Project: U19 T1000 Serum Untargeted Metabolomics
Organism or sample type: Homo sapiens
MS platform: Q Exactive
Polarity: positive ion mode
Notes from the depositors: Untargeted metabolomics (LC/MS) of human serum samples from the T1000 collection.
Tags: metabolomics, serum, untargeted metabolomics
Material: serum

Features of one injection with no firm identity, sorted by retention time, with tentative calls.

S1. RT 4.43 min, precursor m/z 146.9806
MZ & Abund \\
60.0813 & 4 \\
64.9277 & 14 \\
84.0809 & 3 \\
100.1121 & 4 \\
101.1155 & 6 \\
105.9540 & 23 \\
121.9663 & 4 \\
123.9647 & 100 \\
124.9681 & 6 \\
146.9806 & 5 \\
Likely inorganic or metal-containing ion. Estimated probability 0.80.

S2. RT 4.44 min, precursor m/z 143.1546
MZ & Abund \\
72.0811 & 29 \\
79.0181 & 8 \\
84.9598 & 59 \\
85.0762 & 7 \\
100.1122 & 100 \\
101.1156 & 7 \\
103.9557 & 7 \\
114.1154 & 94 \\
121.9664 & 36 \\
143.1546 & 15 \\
Ion C8H19N2+, likely [M+H]+ of C8H18N2; structure open. Estimated probability 0.75.
Peak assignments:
  143.1546 C8H19N2+ precursor
  100.1122 C6H14N+ (C2H5N lost)
  85.0762 C4H9N2+ (C4H10 lost)
  72.0811 C4H10N+ (C4H9N lost)

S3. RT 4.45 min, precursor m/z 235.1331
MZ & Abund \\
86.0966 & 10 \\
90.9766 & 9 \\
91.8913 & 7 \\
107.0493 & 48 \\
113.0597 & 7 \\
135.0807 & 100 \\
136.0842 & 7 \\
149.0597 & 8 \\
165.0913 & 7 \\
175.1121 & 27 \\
Ion C14H19O3+, likely [M+H]+ of C14H18O3; structure open. Estimated probability 0.81.
Peak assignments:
  175.1121 C12H15O+ (C2H4O2 lost)
  165.0913 C10H13O2+ (C4H6O lost)
  149.0597 C9H9O2+ (C5H10O lost)
  135.0807 C9H11O+
  113.0597 C6H9O2+
  107.0493 C7H7O+

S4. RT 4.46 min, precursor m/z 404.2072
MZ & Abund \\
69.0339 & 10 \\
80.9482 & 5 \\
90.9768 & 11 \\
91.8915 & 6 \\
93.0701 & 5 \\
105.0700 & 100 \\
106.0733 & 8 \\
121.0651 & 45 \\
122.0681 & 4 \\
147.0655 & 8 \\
Tentatively Cc1ccc(C2OC3COC(c4ccc(C)cc4)OC3C(C(O)CO)O2)cc1 (C22H26O6, [M+NH4]+). Estimated probability 0.63.
Peak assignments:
  147.0655 C6H11O4+
  121.0651 C8H9O+
  105.0700 C8H9+
  93.0701 C7H9+
  69.0339 C4H5O+
Candidates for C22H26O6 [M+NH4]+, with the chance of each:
  Cc1ccc(C2OC3COC(c4ccc(C)cc4)OC3C(C(O)CO)O2)cc1: 63%
  something else: 37%

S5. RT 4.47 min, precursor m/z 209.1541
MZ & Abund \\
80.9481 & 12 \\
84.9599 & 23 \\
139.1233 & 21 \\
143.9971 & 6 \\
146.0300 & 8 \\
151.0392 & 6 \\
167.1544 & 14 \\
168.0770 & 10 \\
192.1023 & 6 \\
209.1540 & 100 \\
Tentative composition C13H21O2+. Another ion of the same compound would help confirm this.

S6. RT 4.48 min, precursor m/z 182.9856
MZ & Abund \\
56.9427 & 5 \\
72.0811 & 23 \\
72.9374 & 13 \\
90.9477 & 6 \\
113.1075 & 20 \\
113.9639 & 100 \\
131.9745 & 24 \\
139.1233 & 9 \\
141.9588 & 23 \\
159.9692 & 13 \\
Likely inorganic or metal-containing ion. Estimated probability 0.80.

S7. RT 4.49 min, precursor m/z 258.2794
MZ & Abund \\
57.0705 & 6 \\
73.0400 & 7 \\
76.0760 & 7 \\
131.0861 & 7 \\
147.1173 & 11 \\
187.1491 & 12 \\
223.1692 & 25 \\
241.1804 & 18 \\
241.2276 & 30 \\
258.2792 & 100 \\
Tentative composition C16H36NO+. This scan alone may not settle the call.

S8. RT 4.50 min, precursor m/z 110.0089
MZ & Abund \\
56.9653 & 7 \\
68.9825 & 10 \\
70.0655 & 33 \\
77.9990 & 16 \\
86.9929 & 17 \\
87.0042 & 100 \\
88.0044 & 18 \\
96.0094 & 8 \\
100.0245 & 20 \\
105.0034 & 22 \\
Likely magnesium adduct ion: MgC3H4NO2+. Estimated probability 0.94.

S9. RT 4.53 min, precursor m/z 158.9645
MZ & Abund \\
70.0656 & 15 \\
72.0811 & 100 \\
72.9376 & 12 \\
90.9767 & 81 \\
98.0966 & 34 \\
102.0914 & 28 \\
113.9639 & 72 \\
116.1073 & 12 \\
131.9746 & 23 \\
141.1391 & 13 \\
Likely inorganic or metal-containing ion. This scan alone may not settle the call. Estimated probability 0.78.

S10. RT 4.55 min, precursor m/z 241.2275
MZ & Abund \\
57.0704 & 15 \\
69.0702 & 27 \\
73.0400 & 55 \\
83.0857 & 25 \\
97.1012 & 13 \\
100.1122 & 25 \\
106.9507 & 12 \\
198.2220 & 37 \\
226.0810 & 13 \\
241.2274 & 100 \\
Ion C14H29N2O+, likely [M+H]+ of C14H28N2O; structure open. Estimated probability 0.87.
Peak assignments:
  241.2274 C14H29N2O+ precursor
  198.2220 C13H28N+ (HNCO lost)
  100.1122 C6H14N+
  97.1012 C7H13+
  83.0857 C6H11+
  73.0400 C2H5N2O+
  69.0702 C5H9+
  57.0704 C4H9+
Candidates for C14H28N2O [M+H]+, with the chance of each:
  5,5-dipentyl-1,3-diazinan-2-one, CCCCCC1(CCCCC)CNC(=O)NC1: 8%
  4-undecylimidazolidin-2-one, CCCCCCCCCCCC1CNC(=O)N1: 8%
  something else: 84%

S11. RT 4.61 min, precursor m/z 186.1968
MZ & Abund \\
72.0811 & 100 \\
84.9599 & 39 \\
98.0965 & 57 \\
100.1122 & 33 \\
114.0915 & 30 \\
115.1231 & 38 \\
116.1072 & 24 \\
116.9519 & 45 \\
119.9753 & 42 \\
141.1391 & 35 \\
Ion C10H24N3+, likely [M+H]+ of C10H23N3; structure open.

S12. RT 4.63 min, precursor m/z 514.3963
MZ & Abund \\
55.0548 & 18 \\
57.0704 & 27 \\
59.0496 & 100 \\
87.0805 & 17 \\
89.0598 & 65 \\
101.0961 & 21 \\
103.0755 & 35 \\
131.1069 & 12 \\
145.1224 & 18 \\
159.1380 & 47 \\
Tentative composition C25H56NO9+. Estimated probability 0.58.
Peak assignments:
  159.1380 C9H19O2+
  145.1224 C8H17O2+
  131.1069 C7H15O2+
  103.0755 C5H11O2+
  101.0961 C6H13O+
  89.0598 C4H9O2+
  87.0805 C5H11O+
  59.0496 C3H7O+
  57.0704 C4H9+
  55.0548 C4H7+

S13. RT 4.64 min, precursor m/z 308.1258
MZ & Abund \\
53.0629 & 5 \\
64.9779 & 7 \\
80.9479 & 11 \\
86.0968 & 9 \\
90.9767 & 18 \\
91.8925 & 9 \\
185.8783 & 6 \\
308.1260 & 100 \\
Ion formula C17H19NNaO3+; adduct and structure open. Another ion of the same compound would help confirm this.

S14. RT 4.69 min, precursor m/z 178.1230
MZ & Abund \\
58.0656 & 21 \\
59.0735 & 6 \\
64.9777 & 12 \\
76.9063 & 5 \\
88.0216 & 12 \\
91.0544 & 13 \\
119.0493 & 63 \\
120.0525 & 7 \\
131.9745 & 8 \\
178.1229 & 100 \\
Ion formula C11H16NO+; adduct and structure open. This scan alone may not settle the call. Estimated probability 0.98.
Peak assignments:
  178.1229 C11H16NO+ precursor
  119.0493 C8H7O+ (C3H9N lost)
  91.0544 C7H7+ (C4H9NO lost)
  58.0656 C3H8N+
Candidates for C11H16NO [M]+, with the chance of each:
  trimethyl(phenacyl)azanium, C[N+](C)(C)CC(=O)c1ccccc1: 30%
  (2-formylphenyl)methyl-trimethylazanium, C[N+](C)(C)Cc1ccccc1C=O: 21%
  (3-formylphenyl)methyl-trimethylazanium, C[N+](C)(C)Cc1cccc(C=O)c1: 8%
  (4-formylphenyl)methyl-trimethylazanium, C[N+](C)(C)Cc1ccc(C=O)cc1: 4%
  something else: 37%

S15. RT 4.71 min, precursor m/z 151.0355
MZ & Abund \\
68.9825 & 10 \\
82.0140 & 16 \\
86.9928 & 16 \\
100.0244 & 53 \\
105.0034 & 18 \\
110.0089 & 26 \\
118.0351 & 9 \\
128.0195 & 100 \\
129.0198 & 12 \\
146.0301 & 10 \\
Likely magnesium adduct ion: MgC5H7N2O2+. Estimated probability 0.79.
